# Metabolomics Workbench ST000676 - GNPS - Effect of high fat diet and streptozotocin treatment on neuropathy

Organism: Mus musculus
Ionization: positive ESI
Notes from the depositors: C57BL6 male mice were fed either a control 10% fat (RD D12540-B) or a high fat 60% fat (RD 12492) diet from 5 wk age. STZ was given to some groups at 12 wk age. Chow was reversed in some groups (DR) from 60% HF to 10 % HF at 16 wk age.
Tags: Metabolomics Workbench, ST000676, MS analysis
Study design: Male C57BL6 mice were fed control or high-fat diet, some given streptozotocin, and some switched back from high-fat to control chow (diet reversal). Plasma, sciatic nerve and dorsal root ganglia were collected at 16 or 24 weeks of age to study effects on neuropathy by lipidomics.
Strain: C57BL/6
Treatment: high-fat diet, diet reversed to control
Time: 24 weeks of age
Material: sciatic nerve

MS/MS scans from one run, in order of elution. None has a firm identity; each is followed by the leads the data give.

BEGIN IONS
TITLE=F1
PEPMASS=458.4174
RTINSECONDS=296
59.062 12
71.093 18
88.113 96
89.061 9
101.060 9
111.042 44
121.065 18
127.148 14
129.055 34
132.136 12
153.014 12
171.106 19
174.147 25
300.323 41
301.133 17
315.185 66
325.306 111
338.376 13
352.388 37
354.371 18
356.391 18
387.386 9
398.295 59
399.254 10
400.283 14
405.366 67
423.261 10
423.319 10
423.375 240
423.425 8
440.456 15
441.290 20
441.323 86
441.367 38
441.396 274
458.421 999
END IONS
Ion formula probably C27H56NO4+. This scan alone may not settle the call.

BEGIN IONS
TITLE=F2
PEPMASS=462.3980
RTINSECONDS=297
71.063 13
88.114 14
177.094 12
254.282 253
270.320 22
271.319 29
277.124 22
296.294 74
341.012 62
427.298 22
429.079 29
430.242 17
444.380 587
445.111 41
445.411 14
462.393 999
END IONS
Likely formula C29H51NO3 ([M+H]+, ion C29H52NO3+). (p = 0.71).
Fragment ions: 254.282 C17H36N+; 296.294 C19H38NO+; 444.380 C29H50NO2+ loss of H2O; 462.393 precursor

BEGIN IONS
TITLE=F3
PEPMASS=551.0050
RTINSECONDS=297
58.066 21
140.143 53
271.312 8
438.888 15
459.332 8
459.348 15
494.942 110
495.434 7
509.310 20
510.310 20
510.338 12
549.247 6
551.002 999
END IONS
Precursor loses C4H8 to 494.942. Fragments with one fitting formula: 140.143 C9H18N+. No confident formula. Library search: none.

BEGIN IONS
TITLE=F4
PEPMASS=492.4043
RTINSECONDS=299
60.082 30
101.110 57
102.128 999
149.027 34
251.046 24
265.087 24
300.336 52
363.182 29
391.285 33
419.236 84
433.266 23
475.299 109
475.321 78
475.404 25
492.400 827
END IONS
Ion formula probably C30H54NO4+. This scan alone may not settle the call. (p = 0.80)

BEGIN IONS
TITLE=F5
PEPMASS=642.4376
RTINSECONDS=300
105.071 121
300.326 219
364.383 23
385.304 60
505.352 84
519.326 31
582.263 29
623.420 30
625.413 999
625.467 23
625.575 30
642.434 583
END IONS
Ion formula probably C37H61N3O4P+. This scan alone may not settle the call. (p = 0.70).
Fragment ions: 300.326 C19H42NO+; 505.352 C29H50N2O3P+; 625.413 C37H58N2O4P+ loss of NH3; 642.434 precursor

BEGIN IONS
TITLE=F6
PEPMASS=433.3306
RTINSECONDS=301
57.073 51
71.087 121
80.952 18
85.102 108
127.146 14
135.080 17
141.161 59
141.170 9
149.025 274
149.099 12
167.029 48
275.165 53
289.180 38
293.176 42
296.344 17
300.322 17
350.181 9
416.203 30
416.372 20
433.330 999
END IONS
Ion formula C27H45O4+; adduct and structure open. This scan alone may not settle the call.

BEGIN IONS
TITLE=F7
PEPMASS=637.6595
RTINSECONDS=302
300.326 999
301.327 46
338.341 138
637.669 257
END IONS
Ion formula probably C41H85N2O2+. (p = 0.59).
Fragment ions: 300.326 C19H42NO+; 338.341 C22H44NO+

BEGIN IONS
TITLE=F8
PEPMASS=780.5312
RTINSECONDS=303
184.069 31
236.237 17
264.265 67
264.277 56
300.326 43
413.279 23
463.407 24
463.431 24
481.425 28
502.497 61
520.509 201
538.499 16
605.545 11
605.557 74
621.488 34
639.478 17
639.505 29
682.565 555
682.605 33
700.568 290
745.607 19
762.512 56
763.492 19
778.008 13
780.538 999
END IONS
No confident formula. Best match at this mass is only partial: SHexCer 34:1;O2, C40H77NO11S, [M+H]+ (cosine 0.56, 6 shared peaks).

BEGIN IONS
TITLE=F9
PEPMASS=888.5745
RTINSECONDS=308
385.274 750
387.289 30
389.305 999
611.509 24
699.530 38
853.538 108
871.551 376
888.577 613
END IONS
Ion formula probably C50H83NO10P+.
Fragment ions: 385.274 C25H37O3+; 389.305 C25H41O3+; 853.538 C50H78O9P+ loss of H2O + NH3; 871.551 C50H80O10P+ loss of NH3; 888.577 precursor

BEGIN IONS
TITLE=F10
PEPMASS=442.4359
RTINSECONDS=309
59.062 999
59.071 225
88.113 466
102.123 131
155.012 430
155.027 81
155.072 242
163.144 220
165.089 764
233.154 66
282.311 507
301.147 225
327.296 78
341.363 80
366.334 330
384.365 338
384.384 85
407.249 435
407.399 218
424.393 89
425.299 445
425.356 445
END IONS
Precursor loses H2O + NH3 to 407.399. Fragments with one fitting formula: 88.113 C5H14N+. No confident formula. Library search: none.

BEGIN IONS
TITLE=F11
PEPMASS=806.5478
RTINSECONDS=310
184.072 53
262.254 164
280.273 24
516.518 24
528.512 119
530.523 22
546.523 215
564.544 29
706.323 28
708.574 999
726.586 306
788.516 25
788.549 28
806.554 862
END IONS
Precursor loses H3PO4 to 708.574. No confident formula. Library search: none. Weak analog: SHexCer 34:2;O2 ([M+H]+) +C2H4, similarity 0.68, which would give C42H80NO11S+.

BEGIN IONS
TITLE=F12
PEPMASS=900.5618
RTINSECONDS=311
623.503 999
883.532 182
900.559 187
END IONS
Likely formula C47H79O13P ([M+NH4]+, ion C47H83NO13P+). Likely class: Glycerophospholipids. (p = 0.90).
Fragment ions: 883.532 C47H80O13P+ loss of NH3; 900.559 precursor

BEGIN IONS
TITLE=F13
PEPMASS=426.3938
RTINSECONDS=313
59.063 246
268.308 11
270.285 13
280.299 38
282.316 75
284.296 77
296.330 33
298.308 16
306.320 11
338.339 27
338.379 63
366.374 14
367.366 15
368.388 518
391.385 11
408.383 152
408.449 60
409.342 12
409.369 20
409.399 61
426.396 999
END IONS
Likely formula C26H51NO3 ([M+H]+, ion C26H52NO3+). (p = 0.82).
Fragment ions: 280.299 C19H38N+; 282.316 C19H40N+; 284.296 C18H38NO+; 296.330 C20H42N+; 338.339 C22H44NO+ loss of C4H8O2; 338.379 C23H48N+ loss of C3H4O3; 368.388 C24H50NO+ loss of C2H2O2; 408.383 C26H50NO2+ loss of H2O; 426.396 precursor

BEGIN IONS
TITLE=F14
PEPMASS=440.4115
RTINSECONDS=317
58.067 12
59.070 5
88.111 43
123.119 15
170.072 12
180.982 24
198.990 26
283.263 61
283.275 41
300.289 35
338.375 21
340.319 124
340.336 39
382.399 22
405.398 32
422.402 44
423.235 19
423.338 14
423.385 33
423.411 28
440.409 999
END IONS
Ion formula probably C27H54NO3+. (p = 0.70).
Fragment ions: 88.111 C5H14N+; 283.263 C18H35O2+; 300.289 C18H38NO2+; 340.319 C21H42NO2+; 423.385 C27H51O3+ loss of NH3; 440.409 precursor

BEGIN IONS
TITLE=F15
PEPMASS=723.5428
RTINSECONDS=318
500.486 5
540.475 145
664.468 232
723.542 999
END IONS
Tentatively the lipid SM 34:2;O2 (C39H77N2O6P, [M+Na]+). (p = 0.55).
Fragment ions: 664.468 C36H68NNaO6P+ loss of C3H9N; 723.542 precursor
